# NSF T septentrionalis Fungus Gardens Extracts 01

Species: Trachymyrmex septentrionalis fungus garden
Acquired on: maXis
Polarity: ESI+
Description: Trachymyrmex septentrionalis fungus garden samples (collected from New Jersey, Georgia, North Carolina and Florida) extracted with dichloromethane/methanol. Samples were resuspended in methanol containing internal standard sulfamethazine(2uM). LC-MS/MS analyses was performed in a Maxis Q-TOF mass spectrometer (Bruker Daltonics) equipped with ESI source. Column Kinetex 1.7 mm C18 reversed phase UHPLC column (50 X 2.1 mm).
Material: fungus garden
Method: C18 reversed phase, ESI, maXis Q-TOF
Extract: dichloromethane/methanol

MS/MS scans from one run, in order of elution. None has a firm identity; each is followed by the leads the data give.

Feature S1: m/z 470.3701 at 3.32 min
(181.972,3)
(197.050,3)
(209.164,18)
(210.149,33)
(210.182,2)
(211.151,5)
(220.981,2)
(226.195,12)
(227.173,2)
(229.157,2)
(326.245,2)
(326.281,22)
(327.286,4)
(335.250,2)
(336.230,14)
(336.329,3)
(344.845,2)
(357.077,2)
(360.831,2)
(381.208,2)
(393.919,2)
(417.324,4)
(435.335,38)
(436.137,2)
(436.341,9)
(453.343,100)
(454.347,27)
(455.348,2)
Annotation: Neutral losses: NH3 to 453.343, H2O + NH3 to 435.335. Main product ions: 453.343 C24H45N4O4+, 435.335 C24H43N4O3+, 417.324 C24H41N4O2+, 210.149 C12H20NO2+, 209.164 C12H21N2O+. Likely formula C24H44N4O4 ([M+NH4]+, ion C24H48N5O4+). Likely class: Lactams. Estimated probability 0.88.
Possible structures for C24H44N4O4 [M+NH4]+ (probability): O=C1CCCCC(=O)NCCCCCCNC(=O)CCCCC(=O)NCCCCCCN1: 45% | O=C1CCCCCNC(=O)CCCCCNC(=O)CCCCCNC(=O)CCCCCN1: 5% | none of these: 50%

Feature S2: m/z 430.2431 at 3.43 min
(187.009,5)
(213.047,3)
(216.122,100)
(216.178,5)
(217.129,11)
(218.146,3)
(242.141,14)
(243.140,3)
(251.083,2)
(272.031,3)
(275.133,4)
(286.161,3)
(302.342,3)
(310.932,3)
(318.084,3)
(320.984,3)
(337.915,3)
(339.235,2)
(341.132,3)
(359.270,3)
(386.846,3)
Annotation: Ion formula probably C21H36NO8+. This scan alone may not settle the call. Estimated probability 0.80.

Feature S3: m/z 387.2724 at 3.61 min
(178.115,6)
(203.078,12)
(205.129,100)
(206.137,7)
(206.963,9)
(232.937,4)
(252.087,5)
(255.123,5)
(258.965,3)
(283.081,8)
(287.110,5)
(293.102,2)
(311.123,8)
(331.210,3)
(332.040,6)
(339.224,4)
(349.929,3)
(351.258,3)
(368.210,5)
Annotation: Ion formula probably C20H36N4NaO2+. This scan alone may not settle the call.

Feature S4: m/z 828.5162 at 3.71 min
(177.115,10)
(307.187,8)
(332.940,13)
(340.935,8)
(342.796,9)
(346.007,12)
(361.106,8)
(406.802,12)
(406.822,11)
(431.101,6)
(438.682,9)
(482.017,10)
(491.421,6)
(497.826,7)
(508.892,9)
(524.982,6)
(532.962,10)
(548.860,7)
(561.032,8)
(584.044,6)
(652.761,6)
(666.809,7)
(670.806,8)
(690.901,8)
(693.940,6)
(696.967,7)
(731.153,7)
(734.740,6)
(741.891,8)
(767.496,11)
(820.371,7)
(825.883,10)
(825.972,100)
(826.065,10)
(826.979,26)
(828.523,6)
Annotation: Ion formula probably C36H78NO19+. This scan alone may not settle the call. Some main peaks are unassigned, so the spectrum may be mixed.

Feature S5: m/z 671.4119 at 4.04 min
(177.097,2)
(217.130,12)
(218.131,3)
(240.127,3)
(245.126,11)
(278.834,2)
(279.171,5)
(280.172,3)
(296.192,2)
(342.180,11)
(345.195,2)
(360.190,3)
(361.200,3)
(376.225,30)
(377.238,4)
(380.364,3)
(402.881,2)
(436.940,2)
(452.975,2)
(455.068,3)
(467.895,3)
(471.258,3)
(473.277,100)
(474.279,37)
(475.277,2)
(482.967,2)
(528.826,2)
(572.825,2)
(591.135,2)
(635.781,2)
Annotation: Peaks explained: 473.277 C25H37N4O5+, 342.180 C19H24N3O3+, 279.171 C15H23N2O3+, 217.130 C8H17N4O3+. Tentatively CC(C)CC(NC(=O)C(Cc1ccccc1)NC(=O)C1CCCN1C(=O)C1CCCN1C(=O)C(NC(=O)C(N)C(C)C)C(C)C)C(=O)O or a related isomer (C35H54N6O7, [M+H]+). Likely class: Polypeptides. Estimated probability 0.55.
Possible structures for C35H54N6O7 [M+H]+ (probability): CC(C)CC(NC(=O)C(Cc1ccccc1)NC(=O)C1CCCN1C(=O)C1CCCN1C(=O)C(NC(=O)C(N)C(C)C)C(C)C)C(=O)O: 55% | CCC(C)C(NC(=O)C(Cc1ccccc1)NC(=O)C1CCCN1C(=O)C1CCCN1C(=O)C(NC(=O)C(N)C(C)C)C(C)C)C(=O)O (in silico): 5% | none of these: 40%

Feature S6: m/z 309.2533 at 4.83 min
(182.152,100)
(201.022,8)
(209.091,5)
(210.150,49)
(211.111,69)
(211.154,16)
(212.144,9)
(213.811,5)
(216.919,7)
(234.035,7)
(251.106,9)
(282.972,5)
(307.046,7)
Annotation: Ion formula C18H33N2O2+; adduct and structure open. This scan alone may not settle the call.

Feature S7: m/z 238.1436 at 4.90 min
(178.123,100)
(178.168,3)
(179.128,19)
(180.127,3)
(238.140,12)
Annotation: Neutral losses: C2H4O2 to 178.123. Likely formula C13H19NO3 ([M+H]+, ion C13H20NO3+). This scan alone may not settle the call. Estimated probability 0.83.

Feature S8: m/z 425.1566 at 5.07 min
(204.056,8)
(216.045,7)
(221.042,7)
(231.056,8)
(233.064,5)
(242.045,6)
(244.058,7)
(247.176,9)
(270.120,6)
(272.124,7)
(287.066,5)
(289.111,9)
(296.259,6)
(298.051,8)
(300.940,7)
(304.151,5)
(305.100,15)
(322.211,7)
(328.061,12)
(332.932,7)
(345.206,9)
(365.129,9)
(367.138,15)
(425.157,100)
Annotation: Ion formula probably C22H26NaO7+. This scan alone may not settle the call.
